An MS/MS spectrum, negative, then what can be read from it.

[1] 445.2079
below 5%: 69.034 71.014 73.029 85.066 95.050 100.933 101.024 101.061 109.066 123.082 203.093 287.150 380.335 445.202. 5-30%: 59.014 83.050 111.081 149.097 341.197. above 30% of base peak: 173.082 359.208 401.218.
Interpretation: Ion C21H33O10-, likely [M-H]- of C21H34O10; structure open. Collision energy 27.5.
Annotated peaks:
59.014 C2H3O2-
73.029 C3H5O2-
83.050 C5H7O-
85.066 C5H9O-
101.061 C5H9O2-
111.081 C7H11O-
149.097 C10H13O-
173.082 C8H13O4-
341.197 C18H29O6-
359.208 C18H31O7- (C3H2O3 lost)
401.218 C20H33O8- (CO2 lost)

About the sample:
Study organism: Selaginella moellendorffii
Mass spectrometer: Q Exactive
Dataset: Reference metabolome of Selaginella moellendorffii, several tissues, redundant spectra removed
